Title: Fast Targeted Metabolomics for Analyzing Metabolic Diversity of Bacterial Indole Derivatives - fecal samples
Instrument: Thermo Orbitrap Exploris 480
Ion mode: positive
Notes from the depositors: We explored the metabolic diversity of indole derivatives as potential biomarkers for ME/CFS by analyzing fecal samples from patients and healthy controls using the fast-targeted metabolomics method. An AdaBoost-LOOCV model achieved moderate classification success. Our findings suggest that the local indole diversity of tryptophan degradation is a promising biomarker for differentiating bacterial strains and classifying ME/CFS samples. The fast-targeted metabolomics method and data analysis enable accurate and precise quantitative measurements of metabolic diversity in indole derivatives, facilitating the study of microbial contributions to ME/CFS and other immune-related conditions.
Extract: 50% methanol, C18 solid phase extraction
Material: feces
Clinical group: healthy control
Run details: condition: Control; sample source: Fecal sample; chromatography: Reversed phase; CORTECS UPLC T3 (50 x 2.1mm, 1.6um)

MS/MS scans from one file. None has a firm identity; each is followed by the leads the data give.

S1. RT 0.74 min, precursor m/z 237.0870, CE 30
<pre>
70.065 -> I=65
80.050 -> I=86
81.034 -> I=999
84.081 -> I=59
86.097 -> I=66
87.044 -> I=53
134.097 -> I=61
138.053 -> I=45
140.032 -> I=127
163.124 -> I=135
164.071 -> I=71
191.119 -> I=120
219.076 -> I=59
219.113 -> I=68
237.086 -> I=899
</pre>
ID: Fragments with one fitting formula: 134.097 C9H12N+, 87.044 C4H7O2+, 84.081 C5H10N+, 81.034 C5H5O+, 80.050 C5H6N+, 70.065 C4H8N+.

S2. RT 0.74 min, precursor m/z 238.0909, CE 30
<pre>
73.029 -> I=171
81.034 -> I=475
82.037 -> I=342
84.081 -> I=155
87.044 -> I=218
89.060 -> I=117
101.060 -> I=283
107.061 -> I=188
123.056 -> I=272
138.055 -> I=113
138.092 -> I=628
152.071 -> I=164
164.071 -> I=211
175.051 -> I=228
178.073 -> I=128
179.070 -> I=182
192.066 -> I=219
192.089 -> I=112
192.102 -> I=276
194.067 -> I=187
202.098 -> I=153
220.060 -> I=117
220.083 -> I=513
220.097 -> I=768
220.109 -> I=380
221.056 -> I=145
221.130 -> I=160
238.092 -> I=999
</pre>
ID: Fragments with one fitting formula: 152.071 C8H10NO2+, 138.092 C8H12NO+, 101.060 C5H9O2+, 89.060 C4H9O2+, 87.044 C4H7O2+, 84.081 C5H10N+, 81.034 C5H5O+, 73.029 C3H5O2+.

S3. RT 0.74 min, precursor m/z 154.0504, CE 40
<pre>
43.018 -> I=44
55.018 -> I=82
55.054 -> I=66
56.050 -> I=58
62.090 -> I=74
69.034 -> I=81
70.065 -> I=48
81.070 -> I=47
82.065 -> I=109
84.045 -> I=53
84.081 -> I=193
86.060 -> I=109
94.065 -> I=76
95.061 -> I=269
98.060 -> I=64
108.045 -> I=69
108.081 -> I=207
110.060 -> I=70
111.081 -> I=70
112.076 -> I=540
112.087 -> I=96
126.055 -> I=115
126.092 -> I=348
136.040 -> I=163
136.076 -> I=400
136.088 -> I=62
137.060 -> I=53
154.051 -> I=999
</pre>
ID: C7H8NO3+; most likely C7H7NO3 as [M+H]+. No structure assigned.

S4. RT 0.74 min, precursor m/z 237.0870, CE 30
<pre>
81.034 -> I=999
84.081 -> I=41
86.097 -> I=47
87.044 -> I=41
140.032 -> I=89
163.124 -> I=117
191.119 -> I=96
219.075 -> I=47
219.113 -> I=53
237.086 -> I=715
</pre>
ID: Fragments with one fitting formula: 81.034 C5H5O+.

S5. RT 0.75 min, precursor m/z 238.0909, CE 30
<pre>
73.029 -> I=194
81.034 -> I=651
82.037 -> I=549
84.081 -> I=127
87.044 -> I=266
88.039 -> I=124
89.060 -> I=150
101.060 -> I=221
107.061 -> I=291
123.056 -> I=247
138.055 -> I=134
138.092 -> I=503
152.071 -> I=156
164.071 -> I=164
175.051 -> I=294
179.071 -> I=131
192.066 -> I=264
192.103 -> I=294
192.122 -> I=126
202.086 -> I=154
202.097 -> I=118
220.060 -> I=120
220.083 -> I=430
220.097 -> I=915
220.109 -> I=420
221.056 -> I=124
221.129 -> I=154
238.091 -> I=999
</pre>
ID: Fragments with one fitting formula: 138.092 C8H12NO+, 101.060 C5H9O2+, 89.060 C4H9O2+, 87.044 C4H7O2+, 84.081 C5H10N+, 81.034 C5H5O+, 73.029 C3H5O2+.

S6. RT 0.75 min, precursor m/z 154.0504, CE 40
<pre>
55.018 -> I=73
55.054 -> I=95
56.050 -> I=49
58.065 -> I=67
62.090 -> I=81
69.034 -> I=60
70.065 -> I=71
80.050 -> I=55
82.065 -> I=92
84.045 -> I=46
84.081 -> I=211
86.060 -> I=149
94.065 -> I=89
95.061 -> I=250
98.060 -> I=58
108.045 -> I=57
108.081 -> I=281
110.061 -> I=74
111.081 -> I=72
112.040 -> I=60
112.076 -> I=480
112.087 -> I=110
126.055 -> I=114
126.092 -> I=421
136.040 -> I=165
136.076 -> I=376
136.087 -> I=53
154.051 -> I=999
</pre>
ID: C7H8NO3+; most likely C7H7NO3 as [M+H]+. No structure assigned.

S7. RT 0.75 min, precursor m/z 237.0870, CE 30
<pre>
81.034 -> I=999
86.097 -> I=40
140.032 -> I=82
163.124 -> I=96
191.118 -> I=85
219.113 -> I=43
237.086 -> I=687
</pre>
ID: Fragments with one fitting formula: 81.034 C5H5O+.

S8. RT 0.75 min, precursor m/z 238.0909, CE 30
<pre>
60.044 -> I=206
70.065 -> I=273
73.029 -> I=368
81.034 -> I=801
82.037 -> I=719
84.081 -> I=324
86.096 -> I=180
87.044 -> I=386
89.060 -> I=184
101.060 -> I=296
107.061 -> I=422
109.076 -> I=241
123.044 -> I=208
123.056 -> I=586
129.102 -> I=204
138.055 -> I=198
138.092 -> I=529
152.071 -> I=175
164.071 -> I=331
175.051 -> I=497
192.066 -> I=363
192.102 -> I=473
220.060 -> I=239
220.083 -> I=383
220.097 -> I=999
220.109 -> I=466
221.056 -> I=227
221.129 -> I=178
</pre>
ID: Fragments with one fitting formula: 152.071 C8H10NO2+, 138.092 C8H12NO+, 101.060 C5H9O2+, 89.060 C4H9O2+, 87.044 C4H7O2+, 84.081 C5H10N+, 81.034 C5H5O+, 73.029 C3H5O2+, 70.065 C4H8N+, 60.044 C2H6NO+.
